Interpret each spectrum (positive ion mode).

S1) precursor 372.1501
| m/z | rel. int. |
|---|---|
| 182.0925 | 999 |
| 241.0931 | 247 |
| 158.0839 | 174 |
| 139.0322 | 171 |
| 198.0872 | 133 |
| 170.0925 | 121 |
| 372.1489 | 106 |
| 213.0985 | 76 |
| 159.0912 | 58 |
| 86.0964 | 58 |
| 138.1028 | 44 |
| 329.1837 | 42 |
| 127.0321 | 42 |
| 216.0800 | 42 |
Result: Small ions: 170.0925 C7H12N3O2+, 86.0964 C5H12N+. Formula: undetermined. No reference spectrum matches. Observed at 1.1 min.

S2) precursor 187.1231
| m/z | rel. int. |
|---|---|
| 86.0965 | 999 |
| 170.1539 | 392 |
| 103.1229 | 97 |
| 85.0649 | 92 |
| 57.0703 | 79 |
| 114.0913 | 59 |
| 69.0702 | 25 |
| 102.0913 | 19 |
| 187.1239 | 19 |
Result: Ion formula probably C12H15N2+. Observed at 1.1 min.

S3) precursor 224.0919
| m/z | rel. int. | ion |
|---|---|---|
| 224.0919 | 999 | C11H14NO4+ (precursor) |
| 209.0684 | 582 | C10H11NO4+• |
| 164.0707 | 239 | C9H10NO2+ loss of C2H4O2 |
| 209.0484 | 41 |  |
| 56.9652 | 33 |  |
| 140.0378 | 30 |  |
| 178.0863 | 25 | C10H12NO2+ loss of CH2O2 |
| 121.1014 | 25 |  |
| 178.1229 | 24 |  |
| 121.0642 | 21 |  |
| 118.9791 | 20 |  |
| 55.0715 | 16 |  |
Result: Ion C11H14NO4+, likely [M+H]+ of C11H13NO4; structure open. Confidence 0.73. Observed at 1.1 min.
Possible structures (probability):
- Eugenin, COc1cc(O)c2c(=O)cc(C)oc2c1 as [M+NH4]+, p=0.14
- COC1=Cc2c1n(CC(O)O)cc(C)c2=O as [M+H]+, p=0.13
- not listed, p=0.73

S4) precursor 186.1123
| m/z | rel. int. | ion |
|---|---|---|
| 126.0914 | 999 | C7H12NO+ loss of C2H4O2 |
| 186.1121 | 856 | C9H16NO3+ (precursor) |
| 140.1070 | 472 | C8H14NO+ loss of CH2O2 |
| 86.0965 | 440 | C5H12N+ |
| 83.0856 | 317 | C6H11+ |
| 170.1538 | 161 |  |
| 159.0805 | 153 |  |
| 158.0607 | 113 |  |
| 163.0286 | 110 |  |
| 55.0547 | 100 | C4H7+ |
| 85.0650 | 93 | C5H9O+ |
| 168.0807 | 80 |  |
| 69.0337 | 72 | C4H5O+ |
| 98.0965 | 70 | C6H12N+ loss of C3H4O3 |
Result: Ion C9H16NO3+, likely [M+H]+ of C9H15NO3; structure open. Confidence 0.81. Observed at 1.1 min.

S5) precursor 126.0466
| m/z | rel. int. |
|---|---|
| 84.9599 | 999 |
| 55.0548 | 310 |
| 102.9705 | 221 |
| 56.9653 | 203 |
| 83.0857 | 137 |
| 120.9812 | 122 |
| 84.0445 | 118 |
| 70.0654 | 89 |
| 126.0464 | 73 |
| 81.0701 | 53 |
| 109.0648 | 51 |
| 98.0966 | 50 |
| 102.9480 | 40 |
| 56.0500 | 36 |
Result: Formula: undetermined. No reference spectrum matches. Observed at 1.2 min.

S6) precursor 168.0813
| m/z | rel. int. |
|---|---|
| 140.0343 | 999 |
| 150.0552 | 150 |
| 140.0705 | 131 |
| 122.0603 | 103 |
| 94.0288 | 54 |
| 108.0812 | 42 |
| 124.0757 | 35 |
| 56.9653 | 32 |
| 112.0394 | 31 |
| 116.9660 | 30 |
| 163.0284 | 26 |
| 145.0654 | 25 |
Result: Formula: undetermined. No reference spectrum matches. Observed at 1.2 min.

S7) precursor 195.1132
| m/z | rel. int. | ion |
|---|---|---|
| 195.1119 | 999 | C10H15N2O2+ (precursor) |
| 108.0809 | 371 | C7H10N+ loss of C3H5NO2 |
| 70.0655 | 206 | C4H8N+ |
| 178.1228 | 160 |  |
| 136.0478 | 94 |  |
| 168.1009 | 48 |  |
| 135.0911 | 41 | C8H11N2+ loss of C2H4O2 |
| 135.0436 | 31 | C8H7O2+ loss of C2H8N2 |
| 150.0900 | 25 |  |
| 106.0729 | 22 |  |
| 107.0849 | 19 | C8H11+ loss of C2H4N2O2 |
| 58.0653 | 19 | C3H8N+ |
| 136.0994 | 18 |  |
| 189.1552 | 17 |  |
Result: Ion formula probably C10H15N2O2+. Confidence 0.55. Observed at 1.3 min.

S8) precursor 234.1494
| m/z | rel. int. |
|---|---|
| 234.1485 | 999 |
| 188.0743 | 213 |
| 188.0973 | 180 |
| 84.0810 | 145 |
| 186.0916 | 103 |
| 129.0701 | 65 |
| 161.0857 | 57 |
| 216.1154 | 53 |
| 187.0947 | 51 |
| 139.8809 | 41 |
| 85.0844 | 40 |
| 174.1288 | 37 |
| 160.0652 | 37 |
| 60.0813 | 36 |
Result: Ion formula probably C14H20NO2+. Observed at 1.3 min.

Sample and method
Source given for the study: environmental samples
Acquired on: Q Exactive
Study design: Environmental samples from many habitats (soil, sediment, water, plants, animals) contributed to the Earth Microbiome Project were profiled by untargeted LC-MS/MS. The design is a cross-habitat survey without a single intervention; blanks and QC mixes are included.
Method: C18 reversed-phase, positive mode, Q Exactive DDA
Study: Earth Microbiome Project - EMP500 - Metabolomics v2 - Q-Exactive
